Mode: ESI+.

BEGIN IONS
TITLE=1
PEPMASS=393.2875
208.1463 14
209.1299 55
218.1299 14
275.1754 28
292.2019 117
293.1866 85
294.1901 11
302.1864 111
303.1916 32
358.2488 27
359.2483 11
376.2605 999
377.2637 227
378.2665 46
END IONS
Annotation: Tentatively CC(C)(C)C(=O)Nc1cc(NC(=O)C(C)(C)C)cc(NC(=O)C(C)(C)C)c1 (C21H33N3O3, [M+NH4]+). Confidence 0.67. Observed at 270 s.
Ranked candidates for C21H33N3O3 [M+NH4]+: CC(C)(C)C(=O)Nc1cc(NC(=O)C(C)(C)C)cc(NC(=O)C(C)(C)C)c1, p=0.67 | N-[3,5-bis(2-methylbutanoylamino)phenyl]-2-methylbutanamide, CCC(C)C(=O)Nc1cc(NC(=O)C(C)CC)cc(NC(=O)C(C)CC)c1, p=0.05 | none of these, p=0.28

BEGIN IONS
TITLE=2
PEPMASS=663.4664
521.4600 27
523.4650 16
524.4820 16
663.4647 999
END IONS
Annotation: Best ion formula, uncertain: C33H68NaO11+. This ion alone may not settle the call. Observed at 348 s.

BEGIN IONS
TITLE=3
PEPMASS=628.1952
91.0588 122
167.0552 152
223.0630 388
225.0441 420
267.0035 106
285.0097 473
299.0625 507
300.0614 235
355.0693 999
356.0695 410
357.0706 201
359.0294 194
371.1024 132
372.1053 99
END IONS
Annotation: Likely siloxane background ion. Confidence 0.95. Observed at 400 s.

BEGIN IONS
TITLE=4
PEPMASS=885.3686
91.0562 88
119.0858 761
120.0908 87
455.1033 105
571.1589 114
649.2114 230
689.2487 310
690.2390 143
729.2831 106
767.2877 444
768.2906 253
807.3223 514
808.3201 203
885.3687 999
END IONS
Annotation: Losses from the precursor: C6H6 to 807.3223. By mass alone: 119.0858 C9H11+. Observed at 403 s.

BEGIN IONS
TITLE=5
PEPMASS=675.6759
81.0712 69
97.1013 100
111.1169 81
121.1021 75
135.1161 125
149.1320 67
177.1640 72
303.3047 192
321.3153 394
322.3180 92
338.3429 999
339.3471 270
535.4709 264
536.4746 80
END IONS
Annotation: Best ion formula, uncertain: C44H87N2O2+. A better scan would help confirm this. Confidence 0.72. Observed at 414 s.

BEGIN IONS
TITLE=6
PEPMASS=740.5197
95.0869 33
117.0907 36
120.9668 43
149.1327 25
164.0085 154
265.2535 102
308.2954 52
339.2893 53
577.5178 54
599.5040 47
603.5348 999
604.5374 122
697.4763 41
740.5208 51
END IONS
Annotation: A weak lead: PE 34:1, C39H76NO8P, [M+Na]+. A better scan would help confirm this. Confidence 0.65. Observed at 422 s.

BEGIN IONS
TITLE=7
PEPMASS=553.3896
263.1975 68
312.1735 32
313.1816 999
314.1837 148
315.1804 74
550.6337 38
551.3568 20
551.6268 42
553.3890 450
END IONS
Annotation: Best ion formula, uncertain: C30H58NaO5S+. Confidence 0.67. Observed at 453 s.
Ranked candidates for C30H58O5S [M+Na]+: Didodecyl 3,3'-sulphinylbispropionate, CCCCCCCCCCCCOC(=O)CC[S+]([O-])CCC(=O)OCCCCCCCCCCCC, p=0.35 | none of these, p=0.65

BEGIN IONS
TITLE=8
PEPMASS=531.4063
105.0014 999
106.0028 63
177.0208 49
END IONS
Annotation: Likely CCCCCCCCCCCCOC(=O)CCSCCC(=O)OCCCCCCC(O)CCCCC or a close isomer (C30H58O5S, [M+H]+). Likely class: Carboxylic acids and derivatives. Confidence 0.90. Observed at 454 s.
Ranked candidates for C30H58O5S [M+H]+: Didodecyl 3,3'-sulphinylbispropionate, CCCCCCCCCCCCOC(=O)CC[S+]([O-])CCC(=O)OCCCCCCCCCCCC, p=0.14 | CCCCCCCCCCCCOC(=O)CCSCC(O)C(=O)OCCCCCCCCCCCC, p=0.11 | CCCCCCCCCCCCOC(=O)CCSCCC(=O)OCCCCCCCCCCCCO (in silico), p=0.06 | CCCCCCCCCCCCOC(=O)CCSCCC(OCCCCCCCCCCCC)=[O+][O-], p=0.04 | CCCCCCCCCCCCOC(=O)CCSCCC(=O)OCCCCCCC(O)CCCCC, p=0.04 | none of these, p=0.61

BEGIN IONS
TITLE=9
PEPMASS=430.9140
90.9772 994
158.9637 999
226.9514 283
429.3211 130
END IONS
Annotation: Likely salt cluster ion: C6H6O12Na7+. Confidence 0.84. Observed at 556 s.

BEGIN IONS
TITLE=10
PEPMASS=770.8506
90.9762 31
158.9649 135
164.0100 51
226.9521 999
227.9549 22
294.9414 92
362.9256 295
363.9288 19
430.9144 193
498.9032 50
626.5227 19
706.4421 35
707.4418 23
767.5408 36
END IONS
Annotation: Likely salt cluster ion: C11H7O18F6Na10+. A better scan would help confirm this. Confidence 0.88. Observed at 556 s.

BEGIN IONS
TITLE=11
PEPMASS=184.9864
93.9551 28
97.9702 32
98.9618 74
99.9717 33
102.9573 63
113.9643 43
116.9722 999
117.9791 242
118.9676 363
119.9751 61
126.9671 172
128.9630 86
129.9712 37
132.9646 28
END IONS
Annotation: Likely inorganic or metal-containing ion. Confidence 0.80. Observed at 562 s.

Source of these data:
Sample origin: Escherichia coli
Mass spectrometer: impact HD
Preparation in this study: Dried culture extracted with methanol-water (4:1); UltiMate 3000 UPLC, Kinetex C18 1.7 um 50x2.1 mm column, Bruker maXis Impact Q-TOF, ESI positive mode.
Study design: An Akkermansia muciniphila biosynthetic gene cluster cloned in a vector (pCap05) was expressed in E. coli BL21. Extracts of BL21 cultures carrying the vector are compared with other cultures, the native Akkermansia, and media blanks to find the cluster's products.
Extract: methanol-water (4:1)
Strain: BL21
Genotype: carries pCap05 vector with Akkermansia BGC
Dataset: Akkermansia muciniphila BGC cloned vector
